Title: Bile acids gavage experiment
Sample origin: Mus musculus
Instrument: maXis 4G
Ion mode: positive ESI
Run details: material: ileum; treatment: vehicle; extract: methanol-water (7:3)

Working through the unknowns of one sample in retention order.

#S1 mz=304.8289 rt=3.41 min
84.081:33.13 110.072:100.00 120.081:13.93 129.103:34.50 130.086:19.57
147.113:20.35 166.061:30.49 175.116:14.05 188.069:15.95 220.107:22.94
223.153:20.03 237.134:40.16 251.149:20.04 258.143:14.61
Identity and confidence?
Fragments with one fitting formula: 84.081 C5H10N+. Possible markers: 84.081 (lysine or pipecolate immonium). Formula: undetermined. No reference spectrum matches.

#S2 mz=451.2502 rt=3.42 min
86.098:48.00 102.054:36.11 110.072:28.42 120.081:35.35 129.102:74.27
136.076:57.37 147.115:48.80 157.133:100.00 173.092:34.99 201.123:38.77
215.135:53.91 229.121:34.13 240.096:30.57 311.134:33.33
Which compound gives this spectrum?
Fragments with one fitting formula: 157.133 C8H17N2O+, 136.076 C8H10NO+, 129.102 C6H13N2O+, 120.081 C8H10N+, 102.054 C4H8NO2+. Possible markers: 136.076 (tyrosine immonium), 120.081 (phenylalanine immonium). Formula: undetermined. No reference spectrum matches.

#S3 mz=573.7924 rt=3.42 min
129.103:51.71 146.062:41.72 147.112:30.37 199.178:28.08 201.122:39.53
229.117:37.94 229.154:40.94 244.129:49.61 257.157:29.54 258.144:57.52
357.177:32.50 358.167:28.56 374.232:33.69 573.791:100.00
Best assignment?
Fragments with one fitting formula: 147.112 C6H15N2O2+. Formula: undetermined. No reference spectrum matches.

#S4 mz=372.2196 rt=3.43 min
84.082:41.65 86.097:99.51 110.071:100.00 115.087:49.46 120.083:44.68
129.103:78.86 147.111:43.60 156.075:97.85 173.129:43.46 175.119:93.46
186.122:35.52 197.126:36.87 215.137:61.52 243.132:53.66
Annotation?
Tentative composition C16H30N5O5+. This spectrum alone may not be enough to confirm it. (p = 0.59).
Ranked candidates for C16H29N5O5 [M+H]+: Gln-Pro-Lys, NCCCCC(NC(=O)C1CCCN1C(=O)C(N)CCC(N)=O)C(=O)O: 0.18; other: 0.82

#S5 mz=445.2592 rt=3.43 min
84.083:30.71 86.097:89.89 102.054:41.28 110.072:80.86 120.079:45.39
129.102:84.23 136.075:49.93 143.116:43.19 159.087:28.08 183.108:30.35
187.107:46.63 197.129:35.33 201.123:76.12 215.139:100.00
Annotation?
Fragments with one fitting formula: 136.075 C8H10NO+, 129.102 C6H13N2O+, 86.097 C5H12N+. Possible markers: 136.075 (tyrosine immonium), 86.097 (leucine or isoleucine immonium). Formula: undetermined. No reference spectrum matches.

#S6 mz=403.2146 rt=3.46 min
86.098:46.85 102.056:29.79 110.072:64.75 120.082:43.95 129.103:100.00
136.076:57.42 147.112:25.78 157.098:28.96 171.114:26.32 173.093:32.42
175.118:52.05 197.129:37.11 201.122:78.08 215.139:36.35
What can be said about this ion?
Fragments with one fitting formula: 136.076 C8H10NO+. Possible markers: 136.076 (tyrosine immonium). Formula: undetermined. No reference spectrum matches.

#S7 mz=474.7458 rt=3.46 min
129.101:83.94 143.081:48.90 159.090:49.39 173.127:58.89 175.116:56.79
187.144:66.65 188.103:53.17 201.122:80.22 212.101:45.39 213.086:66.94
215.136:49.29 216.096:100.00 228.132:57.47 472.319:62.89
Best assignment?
Fragments with one fitting formula: 143.081 C6H11N2O2+. Formula: undetermined. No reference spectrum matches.

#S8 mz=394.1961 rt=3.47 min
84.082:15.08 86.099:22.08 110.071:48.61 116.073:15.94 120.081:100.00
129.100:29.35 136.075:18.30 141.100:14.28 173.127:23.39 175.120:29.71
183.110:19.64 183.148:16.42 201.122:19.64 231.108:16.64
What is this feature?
Tentative composition C19H28N3O6+. This scan alone may not settle the call.

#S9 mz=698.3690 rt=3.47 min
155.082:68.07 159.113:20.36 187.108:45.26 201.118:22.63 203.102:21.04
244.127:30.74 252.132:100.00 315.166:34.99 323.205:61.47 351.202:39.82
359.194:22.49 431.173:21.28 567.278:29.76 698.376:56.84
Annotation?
Fragments with one fitting formula: 159.113 C7H15N2O2+, 155.082 C7H11N2O2+. Formula: undetermined. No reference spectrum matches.

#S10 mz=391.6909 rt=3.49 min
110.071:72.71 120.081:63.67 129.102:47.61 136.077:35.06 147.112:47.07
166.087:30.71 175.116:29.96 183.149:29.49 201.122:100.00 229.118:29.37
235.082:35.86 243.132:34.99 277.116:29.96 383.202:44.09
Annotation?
Fragments with one fitting formula: 147.112 C6H15N2O2+, 129.102 C6H13N2O+, 110.071 C5H8N3+. Possible markers: 110.071 (histidine immonium). Formula: undetermined. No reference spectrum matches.

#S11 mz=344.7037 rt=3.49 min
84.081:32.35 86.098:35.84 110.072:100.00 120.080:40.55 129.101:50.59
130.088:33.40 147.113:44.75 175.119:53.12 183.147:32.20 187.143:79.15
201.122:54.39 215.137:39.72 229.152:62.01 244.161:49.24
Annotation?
Fragments with one fitting formula: 120.080 C8H10N+. Possible markers: 120.080 (phenylalanine immonium). Formula: undetermined. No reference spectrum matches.

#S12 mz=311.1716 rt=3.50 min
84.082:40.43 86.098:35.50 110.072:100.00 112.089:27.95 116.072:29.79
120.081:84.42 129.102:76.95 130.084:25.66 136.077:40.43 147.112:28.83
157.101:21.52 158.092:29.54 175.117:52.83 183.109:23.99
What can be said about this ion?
Fragments with one fitting formula: 158.092 C6H12N3O2+, 157.101 C12H13+, 147.112 C6H15N2O2+, 129.102 C6H13N2O+, 120.081 C8H10N+. Possible markers: 120.081 (phenylalanine immonium). Formula: undetermined. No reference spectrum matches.

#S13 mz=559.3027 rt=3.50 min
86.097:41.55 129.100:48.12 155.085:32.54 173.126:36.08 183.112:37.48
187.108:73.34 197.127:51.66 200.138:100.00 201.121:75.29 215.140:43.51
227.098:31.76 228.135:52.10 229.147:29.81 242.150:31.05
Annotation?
Fragments with one fitting formula: 155.085 C12H11+, 86.097 C5H12N+. Possible markers: 86.097 (leucine or isoleucine immonium). Formula: undetermined. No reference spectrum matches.

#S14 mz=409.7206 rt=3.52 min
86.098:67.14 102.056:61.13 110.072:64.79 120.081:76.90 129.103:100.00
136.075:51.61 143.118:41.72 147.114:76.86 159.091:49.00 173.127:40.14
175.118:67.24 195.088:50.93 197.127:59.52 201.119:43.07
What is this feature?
Fragments with one fitting formula: 159.091 C10H11N2+, 143.118 C7H15N2O+, 129.103 C6H13N2O+, 120.081 C8H10N+. Possible markers: 159.091 (tryptophan immonium), 120.081 (phenylalanine immonium). Formula: undetermined. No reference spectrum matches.

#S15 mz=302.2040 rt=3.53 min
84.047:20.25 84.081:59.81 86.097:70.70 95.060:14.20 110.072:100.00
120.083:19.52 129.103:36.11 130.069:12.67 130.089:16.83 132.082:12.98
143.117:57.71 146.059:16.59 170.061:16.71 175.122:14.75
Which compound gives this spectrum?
Fragments with one fitting formula: 95.060 C5H7N2+, 86.097 C5H12N+, 84.081 C5H10N+. Possible markers: 86.097 (leucine or isoleucine immonium), 84.081 (lysine or pipecolate immonium). Formula: undetermined. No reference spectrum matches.

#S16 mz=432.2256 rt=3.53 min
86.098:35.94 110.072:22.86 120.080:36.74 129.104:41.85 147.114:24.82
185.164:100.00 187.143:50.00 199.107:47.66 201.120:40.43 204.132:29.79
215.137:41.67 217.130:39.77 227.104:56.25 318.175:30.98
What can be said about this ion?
Fragments with one fitting formula: 120.080 C8H10N+. Possible markers: 120.080 (phenylalanine immonium). Formula: undetermined. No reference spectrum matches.

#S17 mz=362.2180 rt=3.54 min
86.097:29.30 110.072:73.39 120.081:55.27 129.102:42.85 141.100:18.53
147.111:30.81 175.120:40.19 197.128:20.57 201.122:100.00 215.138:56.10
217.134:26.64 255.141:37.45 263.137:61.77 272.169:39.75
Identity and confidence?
Fragments with one fitting formula: 129.102 C6H13N2O+, 120.081 C8H10N+. Possible markers: 120.081 (phenylalanine immonium). Formula: undetermined. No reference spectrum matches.

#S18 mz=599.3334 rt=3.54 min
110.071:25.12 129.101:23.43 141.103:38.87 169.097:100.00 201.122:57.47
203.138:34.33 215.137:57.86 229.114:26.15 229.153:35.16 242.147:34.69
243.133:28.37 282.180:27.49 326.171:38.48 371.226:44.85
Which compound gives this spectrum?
Likely formula C27H46N6O9 ([M+H]+, ion C27H47N6O9+). Class: Polypeptides. This scan alone may not settle the call. (p = 0.88)

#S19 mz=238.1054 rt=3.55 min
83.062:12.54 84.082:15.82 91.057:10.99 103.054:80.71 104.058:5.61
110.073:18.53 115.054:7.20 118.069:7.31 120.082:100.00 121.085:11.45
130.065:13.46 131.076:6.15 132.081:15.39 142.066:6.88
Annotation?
Likely formula C12H15NO4 ([M+H]+, ion C12H16NO4+).

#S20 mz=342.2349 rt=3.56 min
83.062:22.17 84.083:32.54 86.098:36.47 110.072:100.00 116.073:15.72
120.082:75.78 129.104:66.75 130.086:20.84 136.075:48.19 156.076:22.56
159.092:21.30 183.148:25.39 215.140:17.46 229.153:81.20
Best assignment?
Tentative composition C17H32N3O4+. This scan alone may not settle the call.

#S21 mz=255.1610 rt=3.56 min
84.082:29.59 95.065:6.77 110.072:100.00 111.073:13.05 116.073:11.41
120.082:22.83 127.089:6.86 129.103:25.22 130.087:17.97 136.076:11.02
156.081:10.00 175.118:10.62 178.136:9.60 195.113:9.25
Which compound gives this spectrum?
Fragments with one fitting formula: 156.081 C11H10N+. Formula: undetermined. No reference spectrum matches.

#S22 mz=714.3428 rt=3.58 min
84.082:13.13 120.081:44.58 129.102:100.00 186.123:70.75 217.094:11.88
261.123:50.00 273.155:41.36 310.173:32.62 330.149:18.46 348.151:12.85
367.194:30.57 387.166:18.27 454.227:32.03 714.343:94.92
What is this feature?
Fragments with one fitting formula: 129.102 C6H13N2O+, 120.081 C8H10N+. Possible markers: 120.081 (phenylalanine immonium). Formula: undetermined. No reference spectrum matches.

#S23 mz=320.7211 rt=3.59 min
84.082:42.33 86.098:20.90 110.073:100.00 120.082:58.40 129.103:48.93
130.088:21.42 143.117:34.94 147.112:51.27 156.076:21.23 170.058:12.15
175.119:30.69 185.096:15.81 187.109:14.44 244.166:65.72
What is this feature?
Formula: undetermined. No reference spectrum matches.

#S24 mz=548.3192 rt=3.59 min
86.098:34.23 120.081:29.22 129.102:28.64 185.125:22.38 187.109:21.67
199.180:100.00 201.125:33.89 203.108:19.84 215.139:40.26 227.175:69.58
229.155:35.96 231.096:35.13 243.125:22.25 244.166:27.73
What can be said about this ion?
Fragments with one fitting formula: 129.102 C6H13N2O+, 120.081 C8H10N+. Possible markers: 120.081 (phenylalanine immonium). Formula: undetermined. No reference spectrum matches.

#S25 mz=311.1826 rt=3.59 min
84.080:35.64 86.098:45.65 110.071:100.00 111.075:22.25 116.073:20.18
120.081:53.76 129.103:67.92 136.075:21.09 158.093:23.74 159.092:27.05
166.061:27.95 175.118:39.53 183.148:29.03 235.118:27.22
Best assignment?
Fragments with one fitting formula: 110.071 C5H8N3+, 84.080 C5H10N+. Possible markers: 110.071 (histidine immonium), 84.080 (lysine or pipecolate immonium). Formula: undetermined. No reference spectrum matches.

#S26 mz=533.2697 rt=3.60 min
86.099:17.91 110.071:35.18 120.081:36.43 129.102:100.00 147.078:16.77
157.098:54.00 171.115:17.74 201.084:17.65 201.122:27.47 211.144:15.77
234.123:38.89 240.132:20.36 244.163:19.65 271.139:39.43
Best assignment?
Fragments with one fitting formula: 129.102 C6H13N2O+, 120.081 C8H10N+, 110.071 C5H8N3+. Possible markers: 120.081 (phenylalanine immonium), 110.071 (histidine immonium). Formula: undetermined. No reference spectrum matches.

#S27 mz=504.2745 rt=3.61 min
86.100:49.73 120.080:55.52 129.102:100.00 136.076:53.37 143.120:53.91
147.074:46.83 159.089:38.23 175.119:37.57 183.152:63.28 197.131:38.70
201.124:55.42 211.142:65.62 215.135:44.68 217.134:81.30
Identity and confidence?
Fragments with one fitting formula: 136.076 C8H10NO+, 129.102 C6H13N2O+, 120.080 C8H10N+. Possible markers: 136.076 (tyrosine immonium), 120.080 (phenylalanine immonium). Formula: undetermined. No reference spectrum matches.

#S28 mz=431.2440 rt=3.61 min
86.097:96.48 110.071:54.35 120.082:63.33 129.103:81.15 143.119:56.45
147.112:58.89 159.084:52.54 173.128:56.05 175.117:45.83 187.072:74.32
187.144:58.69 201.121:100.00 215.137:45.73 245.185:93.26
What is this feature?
Fragments with one fitting formula: 129.103 C6H13N2O+, 110.071 C5H8N3+. Possible markers: 110.071 (histidine immonium). Formula: undetermined. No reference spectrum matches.

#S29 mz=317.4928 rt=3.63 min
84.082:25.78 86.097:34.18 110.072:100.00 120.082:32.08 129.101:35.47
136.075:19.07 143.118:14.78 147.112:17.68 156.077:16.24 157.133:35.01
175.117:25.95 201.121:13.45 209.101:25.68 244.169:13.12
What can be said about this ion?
Fragments with one fitting formula: 86.097 C5H12N+. Possible markers: 86.097 (leucine or isoleucine immonium). Formula: undetermined. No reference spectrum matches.
